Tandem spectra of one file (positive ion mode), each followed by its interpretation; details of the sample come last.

dict(spectrum="F1", pepmass=349.1641, z="1+", mz_array=np.array([123.1168, 197.1321, 243.1366, 285.1487, 303.1605, 313.1434, 313.1808, 317.1489, 331.1551, 349.1652]), intensity_array=np.array([17, 15, 15, 23, 23, 20, 16, 21, 42, 100]), ion=["C9H15+", "C15H17+ (loss of C4H8O6)", "", "C18H21O3+ (loss of CH2O2 + H2O)", "", "C19H21O4+ (loss of 2 H2O)", "", "", "", "C19H25O6+ (precursor)"])
-> C19H25O6+; most likely C19H24O6 as [M+H]+. No structure assigned. It comes off at 5.6 min.
Possible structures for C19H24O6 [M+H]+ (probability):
- C=C(C)C1CC=C2C(=O)OC(CC3(C)CC(=O)C(CC(=O)C1)O3)C2O, p=0.08
- Abyssomicin I, CC1CCC(=O)C2=C3OC4(C)C(C)CC3(OC2=O)C(C=CC1O)C4O, p=0.06
- Abybetaomicin H, CC1CC(C)C(=O)C2=C3OC4C(C)CC3(OC2=O)C(CCC1=O)C4O, p=0.05
- Eurycomalactone, CC1=CC(=O)C(O)C2(C)C1CC(=O)C1(C)C3C(=O)OC(C3C)C(O)C12, p=0.04
- Abybetaomicin D, CC1CC(C)C(O)=C2C(=O)OC34CC(C)C5OC23C(CC4C5O)C1=O, p=0.03
- not listed, p=0.74

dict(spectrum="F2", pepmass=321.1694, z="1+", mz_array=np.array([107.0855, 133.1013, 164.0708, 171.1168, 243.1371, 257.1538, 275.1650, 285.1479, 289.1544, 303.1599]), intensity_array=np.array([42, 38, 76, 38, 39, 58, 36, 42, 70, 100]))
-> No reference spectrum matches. No formula scored well. Losses from the precursor: H2O to 303.1599, 2 H2O to 285.1479, CH2O2 to 275.1650, CH2O2 + H2O to 257.1538. By mass alone: 171.1168 C13H15+, 133.1013 C10H13+, 107.0855 C8H11+. It comes off at 5.6 min.

dict(spectrum="F3", pepmass=281.1384, mz_array=np.array([151.0754, 179.0702, 197.0807, 203.1063, 207.0650, 217.1222, 235.1322, 245.1168, 263.1261, 281.1374]), intensity_array=np.array([24, 66, 56, 14, 14, 22, 19, 15, 42, 100]), ion=["C9H11O2+ (loss of C6H10O3)", "C10H11O3+ (loss of C5H10O2)", "C10H13O4+ (loss of C5H8O)", "C13H15O2+ (loss of C2H6O3)", "C11H11O4+ (loss of C4H10O)", "C14H17O2+ (loss of CH2O2 + H2O)", "C14H19O3+ (loss of CH2O2)", "C15H17O3+ (loss of 2 H2O)", "", "C15H21O5+ (precursor)"])
-> C15H21O5+; most likely C15H20O5 as [M+H]+. No structure assigned. It comes off at 5.6 min.

dict(spectrum="F4", pepmass=365.1599, z="1+", mz_array=np.array([255.1367, 283.1334, 301.1442, 319.1536, 329.1449, 329.1715, 347.1484, 347.1866, 347.2330, 365.1560]), intensity_array=np.array([23, 18, 30, 24, 23, 25, 36, 25, 100, 83]), ion=["", "C18H19O3+ (loss of CH6O4)", "C18H21O4+ (loss of CH2O2 + H2O)", "C18H23O5+ (loss of CH2O2)", "", "", "C19H23O6+ (loss of H2O)", "", "", "C19H25O7+ (precursor)"])
-> C19H25O7+; most likely C19H24O7 as [M+H]+. No structure assigned. It comes off at 5.7 min.

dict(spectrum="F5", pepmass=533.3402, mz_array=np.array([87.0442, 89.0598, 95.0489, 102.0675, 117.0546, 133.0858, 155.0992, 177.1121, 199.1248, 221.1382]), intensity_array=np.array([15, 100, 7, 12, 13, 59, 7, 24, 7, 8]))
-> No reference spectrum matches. No formula scored well. By mass alone: 133.0858 C6H13O3+, 117.0546 C5H9O3+, 95.0489 C6H7O+, 89.0598 C4H9O2+, 87.0442 C4H7O2+. It comes off at 5.7 min.

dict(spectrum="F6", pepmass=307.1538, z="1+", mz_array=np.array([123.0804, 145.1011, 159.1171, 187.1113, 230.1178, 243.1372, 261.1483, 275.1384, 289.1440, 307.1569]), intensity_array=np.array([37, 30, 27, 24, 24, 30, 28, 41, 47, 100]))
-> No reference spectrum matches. No formula scored well. Losses from the precursor: H2O to 289.1440, CH2O2 to 261.1483, CH2O2 + H2O to 243.1372, C6H10O5 to 145.1011. By mass alone: 159.1171 C12H15+, 145.1011 C11H13+, 123.0804 C8H11O+. It comes off at 5.7 min.

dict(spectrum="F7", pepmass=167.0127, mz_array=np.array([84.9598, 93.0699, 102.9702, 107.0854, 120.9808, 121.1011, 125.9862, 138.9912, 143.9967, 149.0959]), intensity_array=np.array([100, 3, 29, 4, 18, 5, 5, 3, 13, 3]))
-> Reads as inorganic or metal-containing ion. It comes off at 5.7 min.

dict(spectrum="F8", pepmass=400.2480, z="1+", mz_array=np.array([144.0807, 187.1353, 200.1433, 212.1431, 214.1591, 215.1669, 270.2217, 347.1483, 365.1592, 400.2484]), intensity_array=np.array([2, 3, 17, 2, 7, 35, 4, 2, 2, 100]), ion=["C10H10N+", "", "C14H18N+", "C15H18N+ (loss of C9H16O4)", "C15H20N+ (loss of C9H14O4)", "C15H21N+•", "C19H28N+ (loss of C5H6O4)", "", "", "C24H34NO4+ (precursor)"])
-> Ion formula probably C24H34NO4+. It comes off at 5.7 min.

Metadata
Source given for the study: environmental samples
Mass spectrometer: Q Exactive
Study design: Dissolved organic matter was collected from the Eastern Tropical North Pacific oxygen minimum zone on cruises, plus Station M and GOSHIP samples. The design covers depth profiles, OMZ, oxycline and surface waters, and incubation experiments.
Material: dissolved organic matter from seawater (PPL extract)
Extract: solid phase extraction (PPL), methanol
Method: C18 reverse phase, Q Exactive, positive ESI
Project: Lab ETNP 2017 and 2018
Tags: DOM, marine metabolomes
